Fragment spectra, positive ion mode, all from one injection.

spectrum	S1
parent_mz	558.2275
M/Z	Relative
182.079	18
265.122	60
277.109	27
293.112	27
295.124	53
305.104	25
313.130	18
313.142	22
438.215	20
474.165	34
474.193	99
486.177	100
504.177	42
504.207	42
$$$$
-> No annotation. Observed at 157 s.

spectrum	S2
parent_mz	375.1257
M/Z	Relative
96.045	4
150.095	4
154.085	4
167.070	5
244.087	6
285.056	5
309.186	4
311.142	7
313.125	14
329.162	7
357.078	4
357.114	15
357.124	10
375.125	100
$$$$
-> Not annotated. Observed at 158 s.

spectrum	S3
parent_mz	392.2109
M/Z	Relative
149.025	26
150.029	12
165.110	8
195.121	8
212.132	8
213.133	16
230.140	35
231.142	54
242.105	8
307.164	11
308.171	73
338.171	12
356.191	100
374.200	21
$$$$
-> Ion formula C17H31N2O8+; adduct and structure open. What was isolated is the M+1 isotope of that ion. Observed at 159 s.

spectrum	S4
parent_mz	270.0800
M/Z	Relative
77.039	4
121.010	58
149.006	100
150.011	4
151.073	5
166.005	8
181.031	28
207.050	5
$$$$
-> Candidate ion formulas, none certain: C12H16NO4S+ (65% of fragment height). Observed at 159 s.

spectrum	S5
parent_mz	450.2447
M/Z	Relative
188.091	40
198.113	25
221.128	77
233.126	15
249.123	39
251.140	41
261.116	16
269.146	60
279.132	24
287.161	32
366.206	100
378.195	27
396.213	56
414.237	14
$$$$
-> Losses from the precursor: 3 H2O to 396.213. Observed at 161 s.

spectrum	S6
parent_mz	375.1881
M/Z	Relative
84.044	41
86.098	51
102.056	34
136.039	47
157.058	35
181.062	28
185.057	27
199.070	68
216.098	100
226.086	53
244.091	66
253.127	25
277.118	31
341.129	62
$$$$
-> Likely formula C15H26N4O7 ([M+H]+, ion C15H27N4O7+). A better scan would help confirm this. Observed at 163 s.
Assigned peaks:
84.044: C4H6NO+
102.056: C4H8NO2+
136.039: C7H6NO2+
181.062: C8H9N2O3+
185.057: C7H9N2O4+
216.098: C8H14N3O4+
226.086: C14H12NO2+
277.118: C14H17N2O4+ (CH10N2O3 lost)

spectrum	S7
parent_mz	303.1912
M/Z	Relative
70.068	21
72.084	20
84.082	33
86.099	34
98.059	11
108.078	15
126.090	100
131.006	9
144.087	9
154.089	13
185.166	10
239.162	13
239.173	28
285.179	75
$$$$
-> Tentative composition C14H27N2O5+. Another ion of the same compound would help confirm this. Observed at 163 s.

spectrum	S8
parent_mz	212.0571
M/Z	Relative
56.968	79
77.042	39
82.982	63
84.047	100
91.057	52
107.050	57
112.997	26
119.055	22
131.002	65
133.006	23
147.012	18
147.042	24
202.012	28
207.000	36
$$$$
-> Small ions: 107.050 C7H7O+. Observed at 164 s.

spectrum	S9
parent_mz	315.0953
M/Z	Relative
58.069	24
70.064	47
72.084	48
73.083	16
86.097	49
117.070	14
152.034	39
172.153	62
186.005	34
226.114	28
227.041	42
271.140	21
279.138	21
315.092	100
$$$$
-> Small ions: 117.070 C9H9+, 86.097 C5H12N+, 70.064 C4H8N+. Often a marker: 86.097 (leucine or isoleucine immonium), 70.064 (proline immonium); isomers are possible. Observed at 164 s.

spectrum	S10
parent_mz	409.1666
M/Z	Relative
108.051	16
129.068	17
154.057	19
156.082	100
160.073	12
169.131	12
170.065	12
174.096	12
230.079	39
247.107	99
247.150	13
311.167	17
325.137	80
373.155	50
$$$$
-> Small ions: 156.082 C11H10N+. Observed at 167 s.

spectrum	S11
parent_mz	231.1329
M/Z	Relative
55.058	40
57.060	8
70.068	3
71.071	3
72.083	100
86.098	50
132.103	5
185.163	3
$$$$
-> Tentative composition C10H19N2O4+. The call may need more than this one scan. Some main peaks are unassigned, so the spectrum may be mixed. Observed at 167 s.

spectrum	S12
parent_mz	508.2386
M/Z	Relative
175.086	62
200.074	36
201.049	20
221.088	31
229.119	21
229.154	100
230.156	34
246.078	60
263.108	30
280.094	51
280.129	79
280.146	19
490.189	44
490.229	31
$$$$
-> Losses from the precursor: H2O to 490.229. Observed at 169 s.

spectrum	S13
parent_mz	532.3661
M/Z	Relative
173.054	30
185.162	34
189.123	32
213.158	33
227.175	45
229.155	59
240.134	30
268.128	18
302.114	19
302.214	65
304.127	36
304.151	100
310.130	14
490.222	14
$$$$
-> Unknown. Observed at 169 s.

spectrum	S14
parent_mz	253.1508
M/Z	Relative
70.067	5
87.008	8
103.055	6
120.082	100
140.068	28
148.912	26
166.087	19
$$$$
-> Small ions: 120.082 C8H10N+, 87.008 C3H3O3+. Often a marker: 120.082 (phenylalanine immonium); isomers are possible. Observed at 171 s.

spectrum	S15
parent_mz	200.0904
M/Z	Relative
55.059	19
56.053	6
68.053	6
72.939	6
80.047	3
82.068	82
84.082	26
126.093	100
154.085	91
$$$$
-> Losses from the precursor: CH2O2 to 154.085. Small ions: 84.082 C5H10N+. Often a marker: 84.082 (lysine or pipecolate immonium); isomers are possible. Observed at 173 s.

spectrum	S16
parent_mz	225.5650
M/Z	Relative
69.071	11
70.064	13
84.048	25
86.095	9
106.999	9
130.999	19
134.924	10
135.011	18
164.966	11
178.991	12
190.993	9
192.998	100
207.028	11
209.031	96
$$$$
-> Unknown. Observed at 173 s.

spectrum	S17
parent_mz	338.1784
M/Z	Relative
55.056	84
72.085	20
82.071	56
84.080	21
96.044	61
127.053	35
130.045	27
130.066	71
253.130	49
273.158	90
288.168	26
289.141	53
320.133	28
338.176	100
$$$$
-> Small ions: 130.066 C9H8N+, 84.080 C5H10N+. Often a marker: 130.066 (indole methylene), 84.080 (lysine or pipecolate immonium); isomers are possible. Observed at 174 s.

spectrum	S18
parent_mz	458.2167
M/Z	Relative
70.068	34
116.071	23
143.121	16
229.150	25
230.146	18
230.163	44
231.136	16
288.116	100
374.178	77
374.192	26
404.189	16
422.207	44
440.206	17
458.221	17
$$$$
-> Losses from the precursor: H2O to 440.206. Small ions: 116.071 C5H10NO2+. Observed at 174 s.

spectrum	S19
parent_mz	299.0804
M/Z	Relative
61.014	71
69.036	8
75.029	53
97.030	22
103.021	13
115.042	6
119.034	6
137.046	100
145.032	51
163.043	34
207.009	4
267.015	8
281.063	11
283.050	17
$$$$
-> [M+H]+ of C11H14N4O4S, probably 5'-Methylthioinosine, CSCC1OC(n2cnc3c(=O)[nH]cnc32)C(O)C1O. Likely class: 5'-deoxyribonucleosides. Observed at 175 s.
Chance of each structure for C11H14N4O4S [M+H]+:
5'-Methylthioinosine, CSCC1OC(n2cnc3c(=O)[nH]cnc32)C(O)C1O, p=0.74
not listed, p=0.26
Assigned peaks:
103.021: C4H7OS+
119.034: C4H7O4+
137.046: C5H5N4O+ from *n1cnc2c(=O)[nH]cnc21
145.032: C6H9O2S+
163.043: C6H11O3S+ from *C1OC(CSC)C(O)C1O
283.050: C10H11N4O4S+ (CH4 lost)

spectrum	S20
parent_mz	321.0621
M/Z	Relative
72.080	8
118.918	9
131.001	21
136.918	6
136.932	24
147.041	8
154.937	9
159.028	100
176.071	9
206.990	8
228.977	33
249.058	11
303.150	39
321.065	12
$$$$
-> [M+Na]+ of C11H14N4O4S, probably 5'-Methylthioinosine, CSCC1OC(n2cnc3c(=O)[nH]cnc32)C(O)C1O. Likely class: 5'-deoxyribonucleosides. Another ion of the same compound would help confirm this. Observed at 175 s.
Assigned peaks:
72.080: C4H10N+
159.028: C5H4N4NaO+
176.071: C10H10NO2+
249.058: C11H11N3O2S+•
321.065: C11H14N4NaO4S+ (precursor)

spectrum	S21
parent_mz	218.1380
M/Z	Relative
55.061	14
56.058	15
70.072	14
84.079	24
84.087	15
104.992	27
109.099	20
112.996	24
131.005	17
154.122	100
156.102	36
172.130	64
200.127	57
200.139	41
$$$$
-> Ion formula C10H20NO4+; adduct and structure open. Observed at 176 s.

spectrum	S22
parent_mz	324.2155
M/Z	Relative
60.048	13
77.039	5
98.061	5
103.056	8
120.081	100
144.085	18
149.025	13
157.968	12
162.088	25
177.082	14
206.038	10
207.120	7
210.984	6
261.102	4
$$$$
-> Tentative composition C18H30NO4+. The call may need more than this one scan. Observed at 176 s.
Assigned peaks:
77.039: C6H5+
98.061: C5H8NO+
120.081: C8H10N+
149.025: C8H5O3+

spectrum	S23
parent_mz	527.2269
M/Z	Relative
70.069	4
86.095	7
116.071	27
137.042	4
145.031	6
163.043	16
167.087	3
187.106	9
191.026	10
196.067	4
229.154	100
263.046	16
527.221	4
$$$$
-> Small ions: 116.071 C5H10NO2+, 86.095 C5H12N+. Observed at 176 s.

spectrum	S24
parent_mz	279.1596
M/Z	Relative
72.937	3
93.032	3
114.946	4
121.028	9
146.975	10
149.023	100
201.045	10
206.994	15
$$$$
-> [M+H]+ of C16H22O4; a weak lead is Dibutyl phthalate, CCCCOC(=O)c1ccccc1C(=O)OCCCC or something close to it. Likely class: Benzene and substituted derivatives. Observed at 177 s.
Chance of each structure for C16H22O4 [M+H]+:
Octyl hydrogen phthalate, CCCCCCCCOC(=O)c1ccccc1C(=O)O, p=0.30
Dibutyl phthalate, CCCCOC(=O)c1ccccc1C(=O)OCCCC, p=0.10
Diisobutyl phthalate, CC(C)COC(=O)c1ccccc1C(=O)OCC(C)C, p=0.06
2-(2-methylheptoxycarbonyl)benzoic acid, CCCCCC(C)COC(=O)c1ccccc1C(=O)O, p=0.05
Butyl isobutyl phthalate, CCCCOC(=O)c1ccccc1C(=O)OCC(C)C, p=0.04
not listed, p=0.45
Assigned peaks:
121.028: C7H5O2+
149.023: C8H5O3+

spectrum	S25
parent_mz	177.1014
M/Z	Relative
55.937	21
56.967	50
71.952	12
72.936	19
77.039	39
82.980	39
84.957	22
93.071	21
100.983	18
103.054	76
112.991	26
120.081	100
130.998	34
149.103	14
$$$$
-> Tentative composition C10H13N2O+. A better scan would help confirm this. Observed at 179 s.

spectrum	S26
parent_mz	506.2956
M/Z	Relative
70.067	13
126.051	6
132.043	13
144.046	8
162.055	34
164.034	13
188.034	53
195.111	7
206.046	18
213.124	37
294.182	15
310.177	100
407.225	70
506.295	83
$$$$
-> Likely formula C25H39N5O6 ([M+H]+, ion C25H40N5O6+). A better scan would help confirm this. Observed at 180 s.
Chance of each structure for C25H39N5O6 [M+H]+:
CC(C)C(N)C(=O)N1CCCC1C(=O)N1CCCC1C(=O)N1CCCC1C(=O)N1CCCC1C(=O)O (in silico), p=0.15
not listed, p=0.85
Assigned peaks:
144.046: C9H6NO+
162.055: C9H8NO2+
164.034: C8H6NO3+
188.034: C10H6NO3+
213.124: C10H17N2O3+
294.182: C15H24N3O3+
310.177: C15H24N3O4+
506.295: C25H40N5O6+ (precursor)

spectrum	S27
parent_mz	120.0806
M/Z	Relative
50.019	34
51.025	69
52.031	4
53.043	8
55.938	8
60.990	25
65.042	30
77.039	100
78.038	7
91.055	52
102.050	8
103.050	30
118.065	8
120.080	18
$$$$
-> Ion formula C8H10N+; adduct and structure open. May be an in-source fragment. Observed at 180 s.

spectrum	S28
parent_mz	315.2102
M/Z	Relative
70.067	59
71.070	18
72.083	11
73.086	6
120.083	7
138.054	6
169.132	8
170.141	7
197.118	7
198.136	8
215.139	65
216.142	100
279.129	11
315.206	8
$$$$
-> Tentative composition C15H28N3O4+. What was isolated is the M+1 isotope of that ion. Observed at 181 s.

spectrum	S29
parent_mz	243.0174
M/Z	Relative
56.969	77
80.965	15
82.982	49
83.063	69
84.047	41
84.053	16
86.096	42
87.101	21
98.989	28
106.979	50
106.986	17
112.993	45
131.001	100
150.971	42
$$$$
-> Losses from the precursor: C6H10O5 to 80.965. Observed at 181 s.

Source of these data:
Source given for the study: vinegar
MS platform: Agilent 5977B,  TripleTOF5600
This injection: material: commercial vinegar
Project: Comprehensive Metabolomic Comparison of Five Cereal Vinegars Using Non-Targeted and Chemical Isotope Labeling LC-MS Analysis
Tags: GC-MS, LC-MS
MassIVE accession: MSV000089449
